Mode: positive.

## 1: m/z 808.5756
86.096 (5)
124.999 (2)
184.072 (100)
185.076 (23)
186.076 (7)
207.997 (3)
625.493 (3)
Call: Tentatively CCCCCCCCCCCCCCCC(=O)OCC(COP(=O)([O-])OCC[N+](C)(C)C)OC(=O)CCCCCCCC1OOC(CCCCCCCC)O1 or a related isomer (C42H82NO11P, [M+H]+). Class: Glycerophospholipids. Observed at 627 s. Energy setting: 27.
Peak assignments: m/z 184.072 C5H15NO4P+; m/z 86.096 C5H12N+

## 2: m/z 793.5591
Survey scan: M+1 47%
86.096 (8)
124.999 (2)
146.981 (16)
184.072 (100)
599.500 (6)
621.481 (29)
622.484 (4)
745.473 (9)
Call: Likely multiply charged ion. Another ion of the same compound would help confirm this. Observed at 628 s. Energy setting: 27.

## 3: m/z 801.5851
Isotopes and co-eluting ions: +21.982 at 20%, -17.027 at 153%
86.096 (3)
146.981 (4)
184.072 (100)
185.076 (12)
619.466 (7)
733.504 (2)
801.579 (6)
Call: Tentative composition C44H83NO9P+. Class: Glycerophospholipids. What was isolated is the M+1 isotope of that ion. Observed at 592 s. Energy setting: 27.

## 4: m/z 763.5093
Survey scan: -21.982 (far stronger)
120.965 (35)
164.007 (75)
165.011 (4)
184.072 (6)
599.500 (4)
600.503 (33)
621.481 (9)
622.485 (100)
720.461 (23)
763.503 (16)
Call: The ion is C41H74NNaO8P+. Class: Glycerophospholipids. What was isolated is the M+1 isotope of that ion. Observed at 637 s. Energy setting: 27.

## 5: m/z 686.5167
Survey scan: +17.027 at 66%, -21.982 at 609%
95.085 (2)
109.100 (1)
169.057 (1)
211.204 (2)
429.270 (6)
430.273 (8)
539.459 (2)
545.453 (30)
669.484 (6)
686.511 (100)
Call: Ion C39H70N2NaO6+, likely [M+Na]+ of C39H70N2O6; structure open. What was isolated is the M+1 isotope of that ion. Observed at 581 s. Energy setting: 27.

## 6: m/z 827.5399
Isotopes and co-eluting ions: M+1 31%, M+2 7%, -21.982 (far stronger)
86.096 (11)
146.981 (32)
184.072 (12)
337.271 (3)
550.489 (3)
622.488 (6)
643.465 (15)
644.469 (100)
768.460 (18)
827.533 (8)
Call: Likely the lipid PC 38:7 (C46H78NO8P, [M+Na]+). What was isolated is the M+1 isotope of that ion. Observed at 586 s. Energy setting: 27.

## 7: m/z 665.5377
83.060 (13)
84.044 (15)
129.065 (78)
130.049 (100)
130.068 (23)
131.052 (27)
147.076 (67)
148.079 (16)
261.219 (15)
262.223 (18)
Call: Ion C39H71N2O6+, likely [M+H]+ of C39H70N2O6; structure open. Class: Carboxylic acids and derivatives. What was isolated is the M+2 isotope of that ion. Observed at 581 s. Energy setting: 27.

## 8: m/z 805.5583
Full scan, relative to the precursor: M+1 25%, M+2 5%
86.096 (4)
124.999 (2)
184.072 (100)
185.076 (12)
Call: [M+H]+ of PC 38:7, C46H78NO8P. What was isolated is the M+1 isotope of that ion. Observed at 582 s. Energy setting: 27.

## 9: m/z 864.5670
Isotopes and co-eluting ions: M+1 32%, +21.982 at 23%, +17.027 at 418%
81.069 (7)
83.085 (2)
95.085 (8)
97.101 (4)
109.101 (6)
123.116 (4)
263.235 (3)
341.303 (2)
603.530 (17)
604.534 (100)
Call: A weak lead: PI 36:2, C45H83O13P, [M+H]+. What was isolated is the M+1 isotope of that ion. Observed at 648 s. Energy setting: 27.

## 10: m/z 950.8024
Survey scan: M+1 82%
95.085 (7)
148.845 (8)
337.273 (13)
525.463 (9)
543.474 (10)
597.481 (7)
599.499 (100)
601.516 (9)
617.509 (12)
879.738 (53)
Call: Tentative composition C57H108NO9+. Observed at 634 s. Energy setting: 27.

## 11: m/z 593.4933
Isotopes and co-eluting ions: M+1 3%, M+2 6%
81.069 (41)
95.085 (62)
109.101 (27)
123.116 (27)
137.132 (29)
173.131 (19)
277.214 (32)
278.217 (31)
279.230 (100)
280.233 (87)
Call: Small ions: 137.132 C10H17+, 123.116 C9H15+, 109.101 C8H13+, 95.085 C7H11+, 81.069 C6H9+. Observed at 568 s. Energy setting: 27.

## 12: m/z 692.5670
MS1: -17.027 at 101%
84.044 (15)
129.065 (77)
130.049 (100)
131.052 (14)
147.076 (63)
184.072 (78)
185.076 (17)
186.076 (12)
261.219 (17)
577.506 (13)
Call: Tentative composition C37H79N3O6P+. Another ion of the same compound would help confirm this. Observed at 632 s. Energy setting: 27.
Peak assignments: m/z 261.219 C18H29O+; m/z 147.076 C5H11N2O3+; m/z 130.049 C5H8NO3+; m/z 129.065 C5H9N2O2+; m/z 84.044 C4H6NO+

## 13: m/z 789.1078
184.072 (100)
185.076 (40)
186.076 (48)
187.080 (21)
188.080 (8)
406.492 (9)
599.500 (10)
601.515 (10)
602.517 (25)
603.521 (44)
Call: No confident match or formula. Observed at 627 s. Energy setting: 27.

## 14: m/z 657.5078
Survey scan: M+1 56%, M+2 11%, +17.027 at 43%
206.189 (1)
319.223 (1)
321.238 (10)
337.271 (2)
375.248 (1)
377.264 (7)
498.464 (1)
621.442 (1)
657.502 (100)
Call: Ion C39H70NaO6+, likely [M+Na]+ of C39H70O6; structure open. Observed at 584 s. Energy setting: 27.
Peak assignments: m/z 657.502 C39H70NaO6+ (precursor); m/z 321.238 C18H34NaO3+

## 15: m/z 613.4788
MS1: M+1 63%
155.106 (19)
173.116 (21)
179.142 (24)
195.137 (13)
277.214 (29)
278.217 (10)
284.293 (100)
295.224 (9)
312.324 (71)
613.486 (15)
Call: Candidate ion formulas, none certain: C34H65N2O7+ (score 0.42, explains 90%). Observed at 574 s. Energy setting: 27.

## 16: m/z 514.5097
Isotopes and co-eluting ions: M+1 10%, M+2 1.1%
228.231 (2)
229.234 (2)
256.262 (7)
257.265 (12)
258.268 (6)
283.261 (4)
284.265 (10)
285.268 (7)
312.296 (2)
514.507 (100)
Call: Tentative composition C32H66NO3+. What was isolated is the M+2 isotope of that ion. Observed at 587 s. Energy setting: 27.

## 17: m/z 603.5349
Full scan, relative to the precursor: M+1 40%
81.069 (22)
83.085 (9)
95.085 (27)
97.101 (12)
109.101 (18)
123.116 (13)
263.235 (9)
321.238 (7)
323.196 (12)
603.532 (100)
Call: Ion C39H71O4+, likely [M+H-H2O]+ of C39H72O5; structure open. Class: Glycerolipids. Observed at 649 s. Energy setting: 27.
Peak assignments: m/z 603.532 C39H71O4+ (precursor); m/z 321.238 C20H33O3+; m/z 263.235 C18H31O+; m/z 123.116 C9H15+; m/z 109.101 C8H13+; m/z 97.101 C7H13+; m/z 95.085 C7H11+; m/z 83.085 C6H11+; m/z 81.069 C6H9+

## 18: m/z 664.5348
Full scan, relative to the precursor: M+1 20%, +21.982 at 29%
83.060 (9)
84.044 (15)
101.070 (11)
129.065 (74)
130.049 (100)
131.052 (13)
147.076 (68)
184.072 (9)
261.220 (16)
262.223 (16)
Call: Ion C39H71N2O6+, likely [M+H]+ of C39H70N2O6; structure open. Class: Carboxylic acids and derivatives. What was isolated is the M+1 isotope of that ion. Observed at 588 s. Energy setting: 27.

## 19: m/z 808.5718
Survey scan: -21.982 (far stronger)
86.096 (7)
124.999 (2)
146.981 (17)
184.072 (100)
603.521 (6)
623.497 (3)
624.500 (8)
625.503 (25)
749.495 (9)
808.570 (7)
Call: Tentative composition C42H83NO11P+. The call may need more than this one scan. Observed at 673 s. Energy setting: 27.
Structure candidates for C42H82NO11P [M+H]+, most likely first: CCCCCCCCCCCCCCCC(=O)OCC(COP(=O)([O-])OCC[N+](C)(C)C)OC(=O)CCCCCCCC1OOC(CCCCCCCC)O1 0.24; none of these 0.76
Peak assignments: m/z 808.570 C42H83NO11P+ (precursor); m/z 749.495 C39H74O11P+ (loss of C3H9N); m/z 184.072 C5H15NO4P+; m/z 86.096 C5H12N+

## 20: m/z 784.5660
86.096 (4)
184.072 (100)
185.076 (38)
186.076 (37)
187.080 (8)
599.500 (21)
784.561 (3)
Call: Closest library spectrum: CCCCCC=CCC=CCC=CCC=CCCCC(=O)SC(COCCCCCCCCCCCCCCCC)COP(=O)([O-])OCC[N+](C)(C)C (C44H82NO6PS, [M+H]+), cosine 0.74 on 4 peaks; too weak to name it. Observed at 593 s. Energy setting: 27.

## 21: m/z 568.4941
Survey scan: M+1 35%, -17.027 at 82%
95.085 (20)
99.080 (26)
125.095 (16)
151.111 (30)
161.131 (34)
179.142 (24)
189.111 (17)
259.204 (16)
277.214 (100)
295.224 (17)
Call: Tentative composition C34H66NO5+. Observed at 624 s. Energy setting: 27.
Peak assignments: m/z 295.224 C18H31O3+; m/z 277.214 C18H29O2+; m/z 259.204 C18H27O+; m/z 189.111 C9H17O4+; m/z 179.142 C12H19O+; m/z 161.131 C12H17+; m/z 151.111 C10H15O+; m/z 125.095 C8H13O+; m/z 99.080 C6H11O+; m/z 95.085 C7H11+

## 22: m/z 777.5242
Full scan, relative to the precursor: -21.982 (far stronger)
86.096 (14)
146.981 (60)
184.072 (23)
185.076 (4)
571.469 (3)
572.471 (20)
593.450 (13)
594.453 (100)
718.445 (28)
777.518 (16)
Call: Likely the lipid PC 34:4 (C42H76NO8P, [M+Na]+). What was isolated is the M+1 isotope of that ion. Observed at 585 s. Energy setting: 27.

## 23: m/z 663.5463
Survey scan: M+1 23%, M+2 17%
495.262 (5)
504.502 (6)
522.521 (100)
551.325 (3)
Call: Likely the lipid PE-Cer 34:0;O2 (C36H75N2O6P, [M+H]+). This scan alone may not settle the call. Observed at 663 s. Energy setting: 27.
Peak assignments: m/z 522.521 C34H68NO2+

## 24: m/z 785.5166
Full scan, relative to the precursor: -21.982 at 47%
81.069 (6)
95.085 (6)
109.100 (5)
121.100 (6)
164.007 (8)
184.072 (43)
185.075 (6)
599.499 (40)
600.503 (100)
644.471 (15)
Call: Likely the lipid PS 36:4 (C42H74NO10P, [M+H]+). What was isolated is the M+1 isotope of that ion. Observed at 585 s. Energy setting: 27.

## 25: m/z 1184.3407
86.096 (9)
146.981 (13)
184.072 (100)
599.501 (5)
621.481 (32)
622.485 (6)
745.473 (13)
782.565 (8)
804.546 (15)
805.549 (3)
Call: Likely multiply charged ion. Another ion of the same compound would help confirm this. Observed at 629 s. Energy setting: 27.

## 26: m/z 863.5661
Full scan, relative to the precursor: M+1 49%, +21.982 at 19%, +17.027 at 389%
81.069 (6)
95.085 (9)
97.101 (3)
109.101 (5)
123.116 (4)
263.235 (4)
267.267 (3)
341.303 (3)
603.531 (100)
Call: A weak lead: PI 36:2, C45H83O13P, [M+H]+. Observed at 640 s. Energy setting: 27.
Peak assignments: m/z 603.531 C39H71O4+; m/z 263.235 C18H31O+; m/z 123.116 C9H15+; m/z 109.101 C8H13+; m/z 95.085 C7H11+; m/z 81.069 C6H9+

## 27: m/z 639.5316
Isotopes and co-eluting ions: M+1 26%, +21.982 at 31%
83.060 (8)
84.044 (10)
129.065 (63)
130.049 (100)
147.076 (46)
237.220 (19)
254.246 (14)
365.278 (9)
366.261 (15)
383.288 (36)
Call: Small ions: 130.049 C5H8NO3+, 84.044 C4H6NO+, 83.060 C4H7N2+. Observed at 597 s. Energy setting: 27.

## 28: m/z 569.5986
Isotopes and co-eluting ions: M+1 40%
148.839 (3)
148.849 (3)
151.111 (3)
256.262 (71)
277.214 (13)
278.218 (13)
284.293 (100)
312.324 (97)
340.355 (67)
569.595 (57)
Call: Candidate ion formulas, none certain: C36H77N2O2+ (score 0.25, explains 85%). Observed at 616 s. Energy setting: 27.

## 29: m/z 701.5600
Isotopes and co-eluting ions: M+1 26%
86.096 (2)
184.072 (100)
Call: Ion C39H78N2O6P+, likely [M+H]+ of C39H77N2O6P; structure open. Class: Sphingolipids. Observed at 665 s. Energy setting: 27.
Peak assignments: m/z 184.072 C5H15NO4P+

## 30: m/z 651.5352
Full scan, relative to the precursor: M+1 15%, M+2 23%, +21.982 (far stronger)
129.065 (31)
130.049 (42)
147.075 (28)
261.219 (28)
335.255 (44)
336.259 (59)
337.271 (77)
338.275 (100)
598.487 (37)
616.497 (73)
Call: Tentative composition C39H72NO6+. Class: Glycerolipids. What was isolated is the M+1 isotope of that ion. Observed at 570 s. Energy setting: 27.

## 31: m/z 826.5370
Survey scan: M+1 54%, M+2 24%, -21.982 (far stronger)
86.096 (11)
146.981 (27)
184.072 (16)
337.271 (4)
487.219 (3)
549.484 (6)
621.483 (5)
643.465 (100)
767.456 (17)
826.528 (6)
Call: Ion C46H78NNaO8P+, likely [M+Na]+ of C46H78NO8P; structure open. Class: Glycerophospholipids. Observed at 584 s. Energy setting: 27.
Peak assignments: m/z 826.528 C46H78NNaO8P+ (precursor); m/z 767.456 C43H69NaO8P+ (loss of C3H9N); m/z 146.981 C2H5NaO4P+; m/z 86.096 C5H12N+

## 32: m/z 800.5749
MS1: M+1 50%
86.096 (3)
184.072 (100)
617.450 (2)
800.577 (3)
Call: Tentative composition C44H83NO9P+. Class: Glycerophospholipids. Observed at 565 s. Energy setting: 27.
Peak assignments: m/z 800.577 C44H83NO9P+ (precursor); m/z 184.072 C5H15NO4P+

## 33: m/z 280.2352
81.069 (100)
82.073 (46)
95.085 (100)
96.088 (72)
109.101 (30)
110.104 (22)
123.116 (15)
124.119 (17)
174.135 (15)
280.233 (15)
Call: Likely the lipid FA 18:3 (C18H30O2, [M+H]+). What was isolated is the M+1 isotope of that ion. Observed at 670 s. Energy setting: 27.

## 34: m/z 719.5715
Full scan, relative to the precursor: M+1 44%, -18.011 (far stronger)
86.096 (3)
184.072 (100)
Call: Ion C39H80N2O7P+, likely [M+H]+ of C39H79N2O7P; structure open. Observed at 633 s. Energy setting: 27.
Peak assignments: m/z 184.072 C5H15NO4P+

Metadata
Organism or sample type: Helicoverpa armigera
MS platform: Thermo Fusion Tribrid Orbitrap
This injection: treatment: artificial diet with rCanPI-7 protease inhibitor; material: whole larvae; medium: artificial diet; time: early response (0.5-6 h); method: positive mode; chromatography: Reversed phase; ACQUITY UPLC HSS T3 (100 x 2.1mm,1.8um)
Study: Metabolic and Lipidomic Trade-offs in Helicoverpa armigera: Dynamics Under Plant Protease Inhibitor-Induced Stress
